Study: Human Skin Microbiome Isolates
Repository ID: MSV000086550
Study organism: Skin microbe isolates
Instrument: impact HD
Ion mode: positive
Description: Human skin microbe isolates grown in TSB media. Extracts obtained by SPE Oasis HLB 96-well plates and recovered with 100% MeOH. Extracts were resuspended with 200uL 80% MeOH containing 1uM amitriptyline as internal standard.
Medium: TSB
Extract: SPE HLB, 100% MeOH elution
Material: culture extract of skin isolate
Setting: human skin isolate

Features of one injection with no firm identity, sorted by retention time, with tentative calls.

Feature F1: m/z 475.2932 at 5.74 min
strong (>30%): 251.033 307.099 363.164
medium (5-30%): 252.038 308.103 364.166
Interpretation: Tentative composition C26H35N8O+. Another ion of the same compound would help confirm this. Much of the strong signal is not assigned to this ion.

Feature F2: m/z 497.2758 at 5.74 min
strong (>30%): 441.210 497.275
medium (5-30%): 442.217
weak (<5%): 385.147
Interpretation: Tentative composition C26H34N8NaO+. This scan alone may not settle the call.

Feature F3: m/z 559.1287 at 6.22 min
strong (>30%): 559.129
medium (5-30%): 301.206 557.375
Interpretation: Tentative composition C26H25ClN6NaO3S+. This scan alone may not settle the call.

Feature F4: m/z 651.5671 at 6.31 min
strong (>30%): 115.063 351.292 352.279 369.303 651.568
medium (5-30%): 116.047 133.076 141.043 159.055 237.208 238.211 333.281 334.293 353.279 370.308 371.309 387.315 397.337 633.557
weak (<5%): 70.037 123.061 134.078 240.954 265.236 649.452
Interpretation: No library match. Ranked ion formulas (unconfirmed): C39H75N2O5+ 0.61. The first would be C39H74N2O5 as [M+H]+. Assuming C39H75N2O5+: fragments: 633.557 C39H73N2O4+, 353.279 C20H37N2O3+, 159.055 C9H7N2O+, 133.076 C8H9N2+.

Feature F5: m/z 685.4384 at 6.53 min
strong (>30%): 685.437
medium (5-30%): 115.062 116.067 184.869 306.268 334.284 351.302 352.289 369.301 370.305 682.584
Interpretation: Tentative composition C42H63NaO4P+. This scan alone may not settle the call.

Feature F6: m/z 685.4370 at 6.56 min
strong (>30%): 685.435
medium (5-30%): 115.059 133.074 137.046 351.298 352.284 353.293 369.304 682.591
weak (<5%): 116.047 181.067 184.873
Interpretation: Tentative composition C42H63NaO4P+. This scan alone may not settle the call.

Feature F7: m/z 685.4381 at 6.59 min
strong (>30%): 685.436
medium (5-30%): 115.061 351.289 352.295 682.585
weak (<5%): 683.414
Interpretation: Tentative composition C42H63NaO4P+. This scan alone may not settle the call.

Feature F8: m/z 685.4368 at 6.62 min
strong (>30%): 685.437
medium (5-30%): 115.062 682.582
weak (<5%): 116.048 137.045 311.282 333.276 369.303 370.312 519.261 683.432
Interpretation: Tentative composition C42H63NaO4P+. This scan alone may not settle the call.

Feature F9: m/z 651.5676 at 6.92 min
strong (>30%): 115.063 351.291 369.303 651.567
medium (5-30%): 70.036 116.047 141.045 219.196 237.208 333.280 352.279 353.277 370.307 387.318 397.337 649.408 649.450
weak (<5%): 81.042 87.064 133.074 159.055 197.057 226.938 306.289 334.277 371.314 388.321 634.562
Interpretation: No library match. Ranked ion formulas (unconfirmed): C39H75N2O5+ 0.15.

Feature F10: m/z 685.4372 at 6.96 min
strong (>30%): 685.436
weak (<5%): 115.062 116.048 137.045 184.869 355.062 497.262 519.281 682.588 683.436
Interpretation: The ion is C42H63NaO4P+. Another ion of the same compound would help confirm this.

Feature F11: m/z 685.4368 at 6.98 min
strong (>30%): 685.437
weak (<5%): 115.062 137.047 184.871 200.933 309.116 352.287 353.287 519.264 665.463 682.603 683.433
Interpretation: The ion is C42H63NaO4P+. Another ion of the same compound would help confirm this.

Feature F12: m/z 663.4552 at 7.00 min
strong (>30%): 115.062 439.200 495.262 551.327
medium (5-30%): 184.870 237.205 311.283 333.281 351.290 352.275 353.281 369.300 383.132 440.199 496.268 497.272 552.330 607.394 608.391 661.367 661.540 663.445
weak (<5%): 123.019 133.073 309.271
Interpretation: The ion is C42H64O4P+. This scan alone may not settle the call.

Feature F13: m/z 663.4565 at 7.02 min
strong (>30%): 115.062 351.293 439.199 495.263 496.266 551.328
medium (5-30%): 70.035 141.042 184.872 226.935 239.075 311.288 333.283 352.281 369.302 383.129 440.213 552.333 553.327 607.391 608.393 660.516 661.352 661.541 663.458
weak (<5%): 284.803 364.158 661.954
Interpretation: The ion is C42H64O4P+.

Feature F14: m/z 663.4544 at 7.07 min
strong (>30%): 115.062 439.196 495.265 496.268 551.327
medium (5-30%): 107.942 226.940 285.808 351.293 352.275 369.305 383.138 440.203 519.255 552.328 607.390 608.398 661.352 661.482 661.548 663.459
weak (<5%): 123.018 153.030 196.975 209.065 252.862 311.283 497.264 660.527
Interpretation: The ion is C42H64O4P+. This scan alone may not settle the call.

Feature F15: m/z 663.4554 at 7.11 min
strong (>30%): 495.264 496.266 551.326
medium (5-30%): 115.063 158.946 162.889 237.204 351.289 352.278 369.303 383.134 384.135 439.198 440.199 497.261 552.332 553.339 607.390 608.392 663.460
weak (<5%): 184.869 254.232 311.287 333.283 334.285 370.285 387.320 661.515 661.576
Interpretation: The ion is C42H64O4P+. This scan alone may not settle the call.

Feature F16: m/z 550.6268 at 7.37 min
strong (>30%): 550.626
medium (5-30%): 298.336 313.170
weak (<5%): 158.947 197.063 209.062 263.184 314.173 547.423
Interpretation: Likely inorganic or metal-containing ion. This scan alone may not settle the call. Estimated probability 0.78.
